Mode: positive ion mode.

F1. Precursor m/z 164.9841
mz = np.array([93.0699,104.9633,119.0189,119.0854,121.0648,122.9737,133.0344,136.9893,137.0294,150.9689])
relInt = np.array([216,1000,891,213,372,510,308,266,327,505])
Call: Precursor loses CO to 136.9893, C2H2O to 122.9737, C2H4O2 to 104.9633. RT = 17.0 min

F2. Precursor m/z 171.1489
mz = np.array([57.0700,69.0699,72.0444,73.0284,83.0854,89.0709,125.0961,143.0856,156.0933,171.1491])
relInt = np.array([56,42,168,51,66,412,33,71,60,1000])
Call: Tentatively 3-Cyclohexyl-1,1-dimethylurea, CN(C)C(=O)NC1CCCCC1 or a related isomer (C9H18N2O, [M+H]+). RT = 17.0 min.
Ranked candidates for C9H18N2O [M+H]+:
  3-Cyclohexyl-1,1-dimethylurea, CN(C)C(=O)NC1CCCCC1, p=0.32
  not listed, p=0.68
Assigned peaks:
  m/z 57.0700 C4H9+
  m/z 69.0699 C5H9+
  m/z 72.0444 C3H6NO+ (loss of C6H13N)
  m/z 83.0854 C6H11+ (loss of C3H8N2O)
  m/z 89.0709 C3H9N2O+ (loss of C6H10)
  m/z 125.0961 C8H13O+ (loss of CH6N2)
  m/z 171.1491 precursor

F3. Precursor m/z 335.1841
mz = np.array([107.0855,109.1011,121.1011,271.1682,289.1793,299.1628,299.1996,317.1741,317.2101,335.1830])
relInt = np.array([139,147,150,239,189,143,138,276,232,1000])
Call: Precursor loses H2O to 317.1741, 2 H2O to 299.1628, CH2O2 to 289.1793, CH2O2 + H2O to 271.1682. By mass alone: 121.1011 C9H13+, 109.1011 C8H13+, 107.0855 C8H11+. RT = 17.1 min

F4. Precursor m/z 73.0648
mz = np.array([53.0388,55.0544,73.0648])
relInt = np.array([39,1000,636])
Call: Ion C4H9O+, likely [M+H]+ of C4H8O; structure open. Likely class: Organooxygen compounds. RT = 17.2 min.
Ranked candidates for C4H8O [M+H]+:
  Butanone, CCC(C)=O, p=0.47
  2-methylpropanal, CC(C)C=O, p=0.11
  not listed, p=0.42
Assigned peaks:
  m/z 55.0544 C4H7+ (loss of H2O)
  m/z 73.0648 precursor

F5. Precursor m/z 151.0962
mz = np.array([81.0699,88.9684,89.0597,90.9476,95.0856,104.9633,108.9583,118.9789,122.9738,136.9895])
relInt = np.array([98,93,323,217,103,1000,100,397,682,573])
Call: Ion C6H15O4+, likely [M+H]+ of C6H14O4; structure open. Much of the strong signal is not assigned to this ion. RT = 17.2 min

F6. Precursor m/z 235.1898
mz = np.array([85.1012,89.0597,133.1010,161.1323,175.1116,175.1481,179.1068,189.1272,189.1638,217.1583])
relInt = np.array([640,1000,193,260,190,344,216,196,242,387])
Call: Ion C12H27O4+, likely [M+H]+ of C12H26O4; structure open. RT = 17.2 min.
Ranked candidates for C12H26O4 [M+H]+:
  2-[2-(2-hexoxyethoxy)ethoxy]ethanol, CCCCCCOCCOCCOCCO, p=0.10
  CCC(C)CCOCCOCCOCCO (in silico), p=0.05
  not listed, p=0.85
Assigned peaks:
  m/z 85.1012 C6H13+
  m/z 89.0597 C4H9O2+
  m/z 133.1010 C10H13+

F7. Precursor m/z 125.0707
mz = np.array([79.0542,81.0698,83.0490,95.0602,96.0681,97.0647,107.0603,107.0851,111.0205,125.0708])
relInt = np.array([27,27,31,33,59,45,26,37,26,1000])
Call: Ion C6H9N2O+, likely [M+H]+ of C6H8N2O; structure open. RT = 16.9 min.
Ranked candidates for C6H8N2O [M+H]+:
  Cn1cnc(CC=O)c1, p=0.23
  2-(3-methylimidazol-4-yl)acetaldehyde, Cn1cncc1CC=O, p=0.07
  not listed, p=0.70
Assigned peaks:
  m/z 83.0490 C5H7O+ (loss of CH2N2)
  m/z 95.0602 C5H7N2+ (loss of CH2O)
  m/z 107.0603 C6H7N2+ (loss of H2O)
  m/z 125.0708 precursor

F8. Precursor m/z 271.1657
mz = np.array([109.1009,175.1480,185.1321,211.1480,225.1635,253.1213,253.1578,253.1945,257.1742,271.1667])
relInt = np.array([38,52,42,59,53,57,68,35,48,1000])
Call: Ion formula probably C16H24NaO2+. Another ion of the same compound would help confirm this. RT = 17.2 min.
Assigned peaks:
  m/z 109.1009 C8H13+
  m/z 175.1480 C13H19+ (loss of C3H5NaO2)
  m/z 185.1321 C14H17+ (loss of C2H7NaO2)
  m/z 211.1480 C16H19+ (loss of H5NaO2)
  m/z 271.1667 precursor

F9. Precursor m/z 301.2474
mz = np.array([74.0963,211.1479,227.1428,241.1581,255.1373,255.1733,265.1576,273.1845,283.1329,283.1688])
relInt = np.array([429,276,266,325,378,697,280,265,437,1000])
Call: By mass alone: 74.0963 C4H12N+. RT = 17.1 min

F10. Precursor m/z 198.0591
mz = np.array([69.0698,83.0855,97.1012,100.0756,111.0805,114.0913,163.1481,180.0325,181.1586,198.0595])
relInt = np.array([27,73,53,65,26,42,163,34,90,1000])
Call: Ion formula probably C6H13FNO3S+. This spectrum alone may not be enough to confirm it. RT = 17.0 min

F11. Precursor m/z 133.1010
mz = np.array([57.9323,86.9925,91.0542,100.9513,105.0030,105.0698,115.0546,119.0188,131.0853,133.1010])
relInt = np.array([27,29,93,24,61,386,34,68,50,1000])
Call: The ion is C10H13+. This scan alone may not settle the call. RT = 16.9 min.
Assigned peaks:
  m/z 91.0542 C7H7+ (loss of C3H6)
  m/z 105.0698 C8H9+ (loss of C2H4)
  m/z 133.1010 precursor

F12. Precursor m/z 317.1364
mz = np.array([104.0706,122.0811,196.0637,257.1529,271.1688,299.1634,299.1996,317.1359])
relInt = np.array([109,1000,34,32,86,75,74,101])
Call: Ion formula probably C18H21O5+. May be an in-source fragment. Much of the strong signal is not assigned to this ion. RT = 16.8 min

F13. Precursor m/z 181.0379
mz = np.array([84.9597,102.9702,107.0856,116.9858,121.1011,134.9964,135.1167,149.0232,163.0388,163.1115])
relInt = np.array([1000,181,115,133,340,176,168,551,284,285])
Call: Likely calcium adduct ion: CaC4H13O5+. RT = 17.0 min

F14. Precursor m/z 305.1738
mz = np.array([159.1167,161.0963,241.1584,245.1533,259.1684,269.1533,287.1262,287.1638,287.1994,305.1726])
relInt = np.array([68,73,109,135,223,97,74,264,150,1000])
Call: Precursor loses H2O to 287.1638, CH2O2 to 259.1684, C2H4O2 to 245.1533, CH2O2 + H2O to 241.1584. By mass alone: 159.1167 C12H15+. RT = 16.9 min

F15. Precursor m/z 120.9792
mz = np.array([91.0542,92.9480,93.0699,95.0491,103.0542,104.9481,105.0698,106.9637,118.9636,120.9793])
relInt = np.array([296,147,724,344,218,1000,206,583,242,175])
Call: Likely nickel adduct ion: NiC2H7O2+. RT = 17.2 min

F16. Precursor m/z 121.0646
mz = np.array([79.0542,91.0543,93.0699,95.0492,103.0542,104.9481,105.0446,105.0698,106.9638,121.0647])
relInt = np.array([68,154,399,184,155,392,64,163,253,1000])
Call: The ion is C8H9O+. RT = 16.9 min

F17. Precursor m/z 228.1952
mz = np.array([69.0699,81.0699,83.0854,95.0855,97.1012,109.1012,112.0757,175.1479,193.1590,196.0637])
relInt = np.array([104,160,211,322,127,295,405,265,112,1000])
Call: Ion formula probably C13H26NO2+. RT = 17.1 min.
Assigned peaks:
  m/z 69.0699 C5H9+
  m/z 81.0699 C6H9+
  m/z 83.0854 C6H11+
  m/z 95.0855 C7H11+
  m/z 97.1012 C7H13+
  m/z 109.1012 C8H13+
  m/z 112.0757 C6H10NO+
  m/z 175.1479 C13H19+ (loss of 2 H2O + NH3)
  m/z 193.1590 C13H21O+ (loss of H2O + NH3)

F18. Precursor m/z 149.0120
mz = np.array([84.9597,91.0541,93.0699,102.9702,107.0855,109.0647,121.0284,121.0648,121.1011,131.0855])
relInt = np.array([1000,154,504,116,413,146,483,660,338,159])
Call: Precursor loses C2H6O to 102.9702. RT = 16.9 min

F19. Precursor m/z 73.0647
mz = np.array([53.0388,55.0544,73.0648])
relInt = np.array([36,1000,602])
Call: Ion C4H9O+, likely [M+H]+ of C4H8O; structure open. Likely class: Organooxygen compounds. RT = 17.0 min.
Ranked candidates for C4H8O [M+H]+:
  Butanone, CCC(C)=O, p=0.47
  2-methylpropanal, CC(C)C=O, p=0.11
  not listed, p=0.42
Assigned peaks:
  m/z 55.0544 C4H7+ (loss of H2O)
  m/z 73.0648 precursor

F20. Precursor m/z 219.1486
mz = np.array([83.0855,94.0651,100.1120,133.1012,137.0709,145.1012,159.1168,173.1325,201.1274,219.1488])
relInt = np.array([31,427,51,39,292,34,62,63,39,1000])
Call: Likely 1-cyclohexyl-3-phenylurea, O=C(Nc1ccccc1)NC1CCCCC1 (C13H18N2O, [M+H]+). RT = 16.8 min.
Ranked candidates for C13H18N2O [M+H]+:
  1-cyclohexyl-3-phenylurea, O=C(Nc1ccccc1)NC1CCCCC1, p=0.77
  not listed, p=0.23
Assigned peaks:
  m/z 83.0855 C6H11+
  m/z 94.0651 C6H8N+
  m/z 100.1120 C6H14N+
  m/z 133.1012 C10H13+ (loss of C3H6N2O)
  m/z 137.0709 C7H9N2O+ (loss of C6H10)
  m/z 145.1012 C11H13+ (loss of C2H6N2O)
  m/z 159.1168 C12H15+ (loss of CH4N2O)
  m/z 219.1488 precursor

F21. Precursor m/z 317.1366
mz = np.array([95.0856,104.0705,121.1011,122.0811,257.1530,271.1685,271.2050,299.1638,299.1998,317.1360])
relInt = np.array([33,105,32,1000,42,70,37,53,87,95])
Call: Ion formula probably C18H21O5+. May be an in-source fragment. Much of the strong signal is not assigned to this ion. RT = 17.2 min

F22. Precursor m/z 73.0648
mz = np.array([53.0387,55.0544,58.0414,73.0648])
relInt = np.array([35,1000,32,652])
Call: Ion C4H9O+, likely [M+H]+ of C4H8O; structure open. Likely class: Organooxygen compounds. RT = 16.9 min.
Ranked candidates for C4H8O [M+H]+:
  Butanone, CCC(C)=O, p=0.47
  2-methylpropanal, CC(C)C=O, p=0.11
  not listed, p=0.42
Assigned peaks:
  m/z 55.0544 C4H7+ (loss of H2O)
  m/z 73.0648 precursor

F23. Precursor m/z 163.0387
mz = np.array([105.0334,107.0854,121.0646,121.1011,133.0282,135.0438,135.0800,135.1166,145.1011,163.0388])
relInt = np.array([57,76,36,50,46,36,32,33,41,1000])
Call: The ion is C9H7O3+. RT = 17.1 min

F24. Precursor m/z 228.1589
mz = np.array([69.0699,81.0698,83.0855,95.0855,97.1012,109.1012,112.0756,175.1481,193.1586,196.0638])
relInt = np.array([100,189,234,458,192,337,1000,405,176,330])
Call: Ion C12H22NO3+, likely [M+H]+ of C12H21NO3; structure open. RT = 17.0 min.
Assigned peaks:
  m/z 69.0699 C5H9+
  m/z 81.0698 C6H9+
  m/z 83.0855 C6H11+
  m/z 95.0855 C7H11+
  m/z 97.1012 C7H13+
  m/z 109.1012 C8H13+
  m/z 112.0756 C6H10NO+

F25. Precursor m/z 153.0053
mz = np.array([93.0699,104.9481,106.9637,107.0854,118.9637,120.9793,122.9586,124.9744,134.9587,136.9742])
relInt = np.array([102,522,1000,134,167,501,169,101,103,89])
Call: Reads as inorganic or metal-containing ion. This scan alone may not settle the call. RT = 17.2 min

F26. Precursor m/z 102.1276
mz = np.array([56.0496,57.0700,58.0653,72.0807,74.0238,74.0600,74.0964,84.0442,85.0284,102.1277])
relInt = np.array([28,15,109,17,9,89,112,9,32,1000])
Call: [M+H]+ of C6H15N; best candidate, uncertain: Triethylamine, CCN(CC)CC. Likely class: Organonitrogen compounds. RT = 16.9 min.
Ranked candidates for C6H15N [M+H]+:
  Triethylamine, CCN(CC)CC, p=0.56
  not listed, p=0.44
Assigned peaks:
  m/z 57.0700 C4H9+ (loss of C2H7N)
  m/z 58.0653 C3H8N+ (loss of C3H8)
  m/z 72.0807 C4H10N+ (loss of C2H6)
  m/z 74.0964 C4H12N+ (loss of C2H4)
  m/z 102.1277 precursor

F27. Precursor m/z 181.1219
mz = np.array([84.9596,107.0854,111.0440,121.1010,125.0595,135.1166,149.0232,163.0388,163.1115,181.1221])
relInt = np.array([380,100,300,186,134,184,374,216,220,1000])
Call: Ion C11H17O2+, likely [M+H]+ of C11H16O2; structure open. RT = 16.8 min.
Ranked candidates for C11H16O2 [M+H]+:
  Dihydroactinidiolide, CC1(C)CCCC2(C)OC(=O)C=C12, p=0.23
  not listed, p=0.77
Assigned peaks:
  m/z 107.0854 C8H11+ (loss of C3H6O2)
  m/z 111.0440 C6H7O2+ (loss of C5H10)
  m/z 121.1010 C9H13+ (loss of C2H4O2)
  m/z 125.0595 C7H9O2+ (loss of C4H8)
  m/z 135.1166 C10H15+ (loss of CH2O2)
  m/z 163.1115 C11H15O+ (loss of H2O)
  m/z 181.1221 precursor

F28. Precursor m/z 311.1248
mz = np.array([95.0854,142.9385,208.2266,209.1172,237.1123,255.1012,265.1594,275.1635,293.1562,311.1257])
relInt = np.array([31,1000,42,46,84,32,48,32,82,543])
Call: The ion is C17H20NaO4+. Another ion of the same compound would help confirm this. Much of the strong signal is not assigned to this ion. RT = 17.2 min

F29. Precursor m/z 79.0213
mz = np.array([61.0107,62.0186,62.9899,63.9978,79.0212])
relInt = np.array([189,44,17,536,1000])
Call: C2H6OS, seen as [M+H]+; assigned to Dimethyl sulfoxide, C[S+](C)[O-]. RT = 17.1 min.
Ranked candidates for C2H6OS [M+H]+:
  Dimethyl sulfoxide, C[S+](C)[O-], p=0.90
  not listed, p=0.10
Assigned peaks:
  m/z 61.0107 C2H5S+ (loss of H2O)
  m/z 79.0212 precursor

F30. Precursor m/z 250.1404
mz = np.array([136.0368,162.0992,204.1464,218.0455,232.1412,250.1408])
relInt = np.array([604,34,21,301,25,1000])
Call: Ion C12H21NNaO3+, likely [M+Na]+ of C12H21NO3; structure open. Another ion of the same compound would help confirm this. RT = 17.0 min.
Assigned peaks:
  m/z 136.0368 C5H7NNaO2+
  m/z 250.1408 precursor

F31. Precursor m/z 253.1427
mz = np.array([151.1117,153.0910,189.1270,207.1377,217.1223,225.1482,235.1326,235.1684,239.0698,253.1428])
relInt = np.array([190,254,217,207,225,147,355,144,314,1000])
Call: Ion formula probably C14H21O4+. RT = 17.1 min.
Assigned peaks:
  m/z 151.1117 C10H15O+
  m/z 153.0910 C9H13O2+
  m/z 189.1270 C13H17O+ (loss of CH2O2 + H2O)
  m/z 207.1377 C13H19O2+ (loss of CH2O2)
  m/z 217.1223 C14H17O2+ (loss of 2 H2O)
  m/z 225.1482 C13H21O3+ (loss of CO)
  m/z 235.1326 C14H19O3+ (loss of H2O)
  m/z 253.1428 precursor

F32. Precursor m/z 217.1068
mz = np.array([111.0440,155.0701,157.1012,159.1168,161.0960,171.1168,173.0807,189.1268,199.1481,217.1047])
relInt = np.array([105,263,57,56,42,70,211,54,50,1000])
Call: Formula candidates: C10H17O5+ (score 0.72, explains 47%). Top candidate: [M+H]+ of C10H16O5. Assuming C10H17O5+: fragment formulas: 173.0807 C8H13O4+, 155.0701 C8H11O3+, 111.0440 C6H7O2+. RT = 17.1 min

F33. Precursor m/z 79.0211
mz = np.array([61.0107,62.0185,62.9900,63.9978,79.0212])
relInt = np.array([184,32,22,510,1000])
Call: C2H6OS, seen as [M+H]+; assigned to Dimethyl sulfoxide, C[S+](C)[O-]. RT = 16.8 min.
Ranked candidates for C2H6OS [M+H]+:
  Dimethyl sulfoxide, C[S+](C)[O-], p=0.90
  not listed, p=0.10
Assigned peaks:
  m/z 61.0107 C2H5S+ (loss of H2O)
  m/z 62.9900 CH3OS+ (loss of CH4)
  m/z 79.0212 precursor

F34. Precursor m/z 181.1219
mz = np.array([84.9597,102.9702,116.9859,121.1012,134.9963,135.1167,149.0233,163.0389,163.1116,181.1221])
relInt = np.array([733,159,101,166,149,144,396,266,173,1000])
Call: Ion C11H17O2+, likely [M+H]+ of C11H16O2; structure open. RT = 17.2 min

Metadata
Instrument: Q Exactive HF
Material: river surface water
Extract: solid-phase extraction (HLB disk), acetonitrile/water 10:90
Method: LC-HRMS Q Exactive HF, positive mode
Setting: river, Luxembourg monitoring
Dataset: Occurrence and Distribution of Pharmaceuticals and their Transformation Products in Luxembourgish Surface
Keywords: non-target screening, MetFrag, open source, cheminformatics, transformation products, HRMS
